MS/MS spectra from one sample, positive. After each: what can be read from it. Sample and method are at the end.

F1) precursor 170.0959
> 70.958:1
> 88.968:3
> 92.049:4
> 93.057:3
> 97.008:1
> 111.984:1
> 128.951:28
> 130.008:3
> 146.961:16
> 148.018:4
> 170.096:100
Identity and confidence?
Tentative composition C12H12N+. Retention 5.9 min.

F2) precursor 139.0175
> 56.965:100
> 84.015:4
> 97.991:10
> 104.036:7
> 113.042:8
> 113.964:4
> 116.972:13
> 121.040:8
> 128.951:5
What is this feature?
Likely calcium adduct ion: CaC4H7N2O+. Estimated probability 0.92. Retention 6.2 min.

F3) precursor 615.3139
> 146.058:7 <C7H9NNaO+>
> 202.084:64 <C10H13NNaO2+>
> 281.162:6 <C16H22N2NaO+>
> 313.152:100 <C16H22N2NaO3+>
> 325.152:35 <C17H22N2NaO3+>
> 490.231:3
What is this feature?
[M+Na]+ of C33H44N4O6, probably Urobilinogen, CCC1=C(C)C(Cc2[nH]c(Cc3[nH]c(CC4NC(=O)C(C)=C4CC)c(C)c3CCC(=O)O)c(CCC(=O)O)c2C)NC1=O. Class: Tetrapyrroles and derivatives. Estimated probability 0.74. Retention 5.8 min.
Possible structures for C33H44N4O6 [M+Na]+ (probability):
- Urobilinogen, CCC1=C(C)C(Cc2[nH]c(Cc3[nH]c(CC4NC(=O)C(C)=C4CC)c(C)c3CCC(=O)O)c(CCC(=O)O)c2C)NC1=O (74%)
- CCC1=C(C)C(Cc2[nH]c(Cc3[nH]c(CC4NC(=O)C(CC)=C4C)c(C)c3CCC(=O)O)c(CCC(=O)O)c2C)NC1=O (8%)
- other (18%)

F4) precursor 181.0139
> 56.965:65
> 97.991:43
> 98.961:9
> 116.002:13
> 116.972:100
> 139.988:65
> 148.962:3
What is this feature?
Reads as inorganic or metal-containing ion. Estimated probability 0.80. Retention 6.0 min.

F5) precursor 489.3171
> 96.922:4
> 115.086:4
> 427.318:73 <C26H44NaO3+ loss of CH2O3>
> 471.308:100 <C27H44NaO5+ loss of H2O>
> 489.319:81 <C27H46NaO6+ (precursor)>
What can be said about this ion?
Tentative composition C27H46NaO6+. Estimated probability 0.72. Retention 6.0 min.

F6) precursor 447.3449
> 81.070:30 <C6H9+>
> 85.065:7 <C5H9O+>
> 90.055:18
> 93.070:8 <C7H9+>
> 95.086:28 <C7H11+>
> 97.101:16 <C7H13+>
> 107.086:8 <C8H11+>
> 109.101:19 <C8H13+>
> 111.080:6 <C7H11O+>
> 121.101:15 <C9H13+>
> 131.085:19 <C10H11+>
> 133.101:9 <C10H13+>
> 135.117:15 <C10H15+>
> 145.101:16 <C11H13+>
> 147.117:21 <C11H15+>
> 151.112:6 <C10H15O+>
> 159.118:8 <C12H15+>
> 161.132:9 <C12H17+>
> 173.096:7 <C12H13O+>
> 175.111:6 <C12H15O+>
> 185.132:9 <C14H17+>
> 203.021:7
> 237.185:9 <C15H25O2+>
> 241.194:7
> 269.191:9
> 277.216:18 <C18H29O2+ loss of C10H18O2>
> 295.206:7
> 299.200:9
> 365.283:8 <C26H37O+ loss of C2H10O3>
> 369.278:19 <C25H37O2+ loss of C3H10O2>
> 383.294:30 <C26H39O2+ loss of C2H8O2>
> 387.290:8 <C25H39O3+ loss of C3H8O>
> 391.177:100
> 393.278:24
> 411.289:19
> 414.191:7
What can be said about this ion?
Tentative composition C28H47O4+. A better scan would help confirm this. Estimated probability 0.81. Retention 6.1 min.

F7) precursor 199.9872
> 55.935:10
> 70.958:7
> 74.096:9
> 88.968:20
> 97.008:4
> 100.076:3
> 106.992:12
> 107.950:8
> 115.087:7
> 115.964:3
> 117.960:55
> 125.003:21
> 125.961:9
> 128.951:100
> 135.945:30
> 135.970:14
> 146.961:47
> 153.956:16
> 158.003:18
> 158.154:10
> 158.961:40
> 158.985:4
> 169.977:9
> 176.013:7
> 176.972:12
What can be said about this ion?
Reads as inorganic or metal-containing ion. Estimated probability 0.80. Retention 5.8 min.

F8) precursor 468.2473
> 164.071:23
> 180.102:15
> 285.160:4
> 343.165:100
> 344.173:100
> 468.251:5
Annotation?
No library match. Ranked ion formulas (unconfirmed): C26H34N3O5+, score 0.69. Top candidate: [M+H]+ of C26H33N3O5. Assuming C26H34N3O5+: fragments: 343.165 C19H23N2O4+, 180.102 C10H14NO2+, 164.071 C9H10NO2+. Retention 5.8 min.

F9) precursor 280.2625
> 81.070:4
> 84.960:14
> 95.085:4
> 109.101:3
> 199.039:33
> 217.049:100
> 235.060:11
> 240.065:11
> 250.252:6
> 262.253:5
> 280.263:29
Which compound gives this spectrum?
Composition C18H34NO+; not identified further. A better scan would help confirm this. Some main peaks are unassigned, so the spectrum may be mixed. Retention 5.8 min.

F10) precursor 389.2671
> 81.070:8 <C6H9+>
> 83.049:11 <C5H7O+>
> 95.086:11 <C7H11+>
> 97.065:85 <C6H9O+>
> 107.085:7 <C8H11+>
> 109.065:95 <C7H9O+>
> 119.086:7 <C9H11+>
> 121.065:11 <C8H9O+>
> 123.080:19 <C8H11O+>
> 133.101:8 <C10H13+>
> 135.117:7 <C10H15+>
> 145.101:7 <C11H13+>
> 147.117:9 <C11H15+>
> 159.117:11 <C12H15+>
> 161.132:6 <C12H17+>
> 177.127:15 <C12H17O+>
> 185.132:9 <C14H17+>
> 197.133:6 <C15H17+ loss of C9H20O4>
> 211.148:13 <C16H19+ loss of C8H18O4>
> 213.164:11 <C16H21+ loss of C8H16O4>
> 225.163:9 <C17H21+ loss of C7H16O4>
> 227.143:10 <C16H19O+ loss of C8H18O3>
> 229.158:12 <C16H21O+ loss of C8H16O3>
> 239.179:10 <C18H23+ loss of C6H14O4>
> 243.138:7 <C16H19O2+ loss of C8H18O2>
> 243.175:6 <C17H23O+ loss of C7H14O3>
> 257.190:7 <C18H25O+ loss of C6H12O3>
> 275.202:7
> 277.195:7 <C21H25+ loss of C3H12O4>
> 307.241:15
> 317.226:16 <C24H29+ loss of H8O4>
> 325.252:13 <C23H33O+ loss of CH2O2 + H2O>
> 335.236:68 <C24H31O+ loss of 3 H2O>
> 353.247:100 <C24H33O2+ loss of 2 H2O>
> 371.258:99 <C24H35O3+ loss of H2O>
> 389.268:32 <C24H37O4+ (precursor)>
Best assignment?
[M+H]+ of C24H36O4; a weak lead is 12beta-Hydroxy-3-oxochol-4-en-24-oic Acid, CC(CCC(=O)O)C1CCC2C3CCC4=CC(=O)CCC4(C)C3CC(O)C12C or something close to it. Class: Steroids and steroid derivatives. Estimated probability 0.51. Retention 6.0 min.
Possible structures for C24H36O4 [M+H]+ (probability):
- 12beta-Hydroxy-3-oxochol-4-en-24-oic Acid, CC(CCC(=O)O)C1CCC2C3CCC4=CC(=O)CCC4(C)C3CC(O)C12C (34%)
- 6beta-Hydroxy-3-oxochol-4-en-24-oic Acid, CC(CCC(=O)O)C1CCC2C3CC(O)C4=CC(=O)CCC4(C)C3CCC12C (5%)
- other (61%)

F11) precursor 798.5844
> 309.257:56 <C23H33+>
> 319.242:3
> 327.269:3
> 337.252:21 <C24H33O+>
> 355.263:75 <C24H35O2+>
> 373.274:100 <C24H37O3+>
> 391.284:29 <C24H39O4+>
What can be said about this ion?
[2M+NH4]+ of C24H38O4; probably 12-Ketolithocholic acid, CC(CCC(=O)O)C1CCC2C3CCC4CC(O)CCC4(C)C3CC(=O)C12C or a near isomer. Class: Steroids and steroid derivatives. Another ion of the same compound would help confirm this. Estimated probability 0.71. Retention 6.2 min.

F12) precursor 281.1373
> 57.034:11 <C3H5O+>
> 61.029:10 <C2H5O2+>
> 69.034:33 <C4H5O+>
> 81.034:4 <C5H5O+>
> 83.049:11 <C5H7O+ loss of C10H14O4>
> 84.960:17
> 85.028:12 <C4H5O2+ loss of C11H16O3>
> 91.039:7 <C3H7O3+ loss of C12H14O2>
> 107.085:34 <C8H11+ loss of C7H10O5>
> 111.044:10 <C6H7O2+ loss of C9H14O3>
> 119.085:5 <C9H11+ loss of C6H10O5>
> 129.055:9 <C6H9O3+ loss of C9H12O2>
> 135.080:87 <C9H11O+ loss of C6H10O4>
> 147.065:4
> 199.039:40
> 217.049:100
> 235.060:11
> 240.065:12
What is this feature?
Composition C15H21O5+; not identified further. Estimated probability 0.99. Retention 6.3 min.

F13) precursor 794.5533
> 325.253:27 <C23H33O+>
> 353.247:12 <C24H33O2+>
> 371.210:4
> 371.258:100 <C24H35O3+>
> 389.269:13 <C24H37O4+>
Best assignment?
[2M+NH4]+ of C24H36O4; best candidate, uncertain: 3,12-Diketocholanic acid, CC(CCC(=O)O)C1CCC2C3CCC4CC(=O)CCC4(C)C3CC(=O)C12C. Another ion of the same compound would help confirm this. Estimated probability 0.65. Retention 6.3 min.

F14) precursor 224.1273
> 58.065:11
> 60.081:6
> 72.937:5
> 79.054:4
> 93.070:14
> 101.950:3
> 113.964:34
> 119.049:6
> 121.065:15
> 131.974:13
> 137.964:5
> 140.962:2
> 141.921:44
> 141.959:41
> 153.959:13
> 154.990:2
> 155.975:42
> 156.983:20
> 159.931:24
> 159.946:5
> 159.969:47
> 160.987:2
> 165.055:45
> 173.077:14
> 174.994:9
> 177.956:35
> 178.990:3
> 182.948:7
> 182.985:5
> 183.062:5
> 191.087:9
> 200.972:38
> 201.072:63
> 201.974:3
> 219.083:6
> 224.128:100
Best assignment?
Tentative composition C12H18NO3+. A better scan would help confirm this. Some main peaks are unassigned, so the spectrum may be mixed. Retention 6.1 min.

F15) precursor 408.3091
> 145.101:17 <C11H13+>
> 149.133:6 <C11H17+>
> 215.179:7 <C16H23+ loss of C8H19NO4>
> 245.153:6
> 309.257:100 <C23H33+ loss of CH9NO4>
> 319.242:7 <C24H31+ loss of H11NO4>
> 327.267:5
> 337.252:29 <C24H33O+ loss of H9NO3>
> 355.263:80 <C24H35O2+ loss of 2 H2O + NH3>
> 373.273:30 <C24H37O3+ loss of H2O + NH3>
Annotation?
[M+NH4]+ of C24H38O4; best candidate, uncertain: 12-Ketolithocholic acid, CC(CCC(=O)O)C1CCC2C3CCC4CC(O)CCC4(C)C3CC(=O)C12C. Estimated probability 0.56. Retention 6.2 min.
Possible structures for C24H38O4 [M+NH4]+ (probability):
- 12-Ketolithocholic acid, CC(CCC(=O)O)C1CCC2C3CCC4CC(O)CCC4(C)C3CC(=O)C12C (56%)
- 7beta-Hydroxy-12-oxo-5beta-cholan-24-oic Acid, CC(CCC(=O)O)C1CCC2C3C(O)CC4CCCCC4(C)C3CC(=O)C12C (7%)
- 3a,7k-chenodeoxy-cholic-acid, CC(CCC(=O)O)C1CCC2C3C(=O)CC4CC(O)CCC4(C)C3CCC12C (6%)
- other (31%)

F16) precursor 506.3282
> 81.070:21 <C6H9+>
> 95.085:23 <C7H11+>
> 107.086:17 <C8H11+>
> 109.101:17 <C8H13+>
> 119.085:12 <C9H11+>
> 121.101:23 <C9H13+>
> 126.022:100 <C2H8NO3S+>
> 133.101:20 <C10H13+>
> 135.117:34 <C10H15+>
> 147.117:26 <C11H15+>
> 149.133:28 <C11H17+>
> 159.117:14 <C12H15+>
> 161.132:42 <C12H17+>
> 163.148:22 <C12H19+>
> 173.133:17 <C13H17+>
> 175.148:41 <C13H19+>
> 185.132:10 <C14H17+>
> 187.148:13 <C14H19+>
> 189.164:25 <C14H21+>
> 201.164:61 <C15H21+>
> 203.179:24 <C15H23+>
> 205.160:10
> 215.179:58 <C16H23+>
> 217.158:10 <C15H21O+>
> 229.196:14 <C17H25+>
> 231.173:10 <C16H23O+>
> 243.210:22 <C18H27+>
> 250.111:28 <C10H20NO4S+>
> 255.211:14 <C19H27+>
> 257.226:18 <C19H29+>
> 299.236:11 <C21H31O+>
> 344.189:13 <C17H30NO4S+ loss of C12H18>
> 356.188:10 <C18H30NO4S+ loss of C11H18>
> 381.315:63 <C27H41O+ loss of C2H7NO3S>
> 424.250:11 <C23H38NO4S+ loss of C6H10>
> 506.331:35 <C29H48NO4S+ (precursor)>
Annotation?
[M+H-2H2O]+ of C29H51NO6S; a weak lead is 3alpha,7alpha-dihydroxy-5beta-cholestan-26-oyl taurine, CC(CCCC(C)C1CCC2C3C(O)CC4CC(O)CCC4(C)C3CCC12C)C(=O)NCCS(=O)(=O)O or something close to it. Class: Steroids and steroid derivatives. Estimated probability 0.52. Retention 6.0 min.
Possible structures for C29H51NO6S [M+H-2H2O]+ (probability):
- 3alpha,7alpha-dihydroxy-5beta-cholestan-26-oyl taurine, CC(CCCC(C)C1CCC2C3C(O)CC4CC(O)CCC4(C)C3CCC12C)C(=O)NCCS(=O)(=O)O (48%)
- other (52%)

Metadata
Organism: Panthera leo
Instrument: Q Exactive
Method: LC-MS/MS, Q Exactive, DDA
Extract: 50% methanol
Material: feces
Project: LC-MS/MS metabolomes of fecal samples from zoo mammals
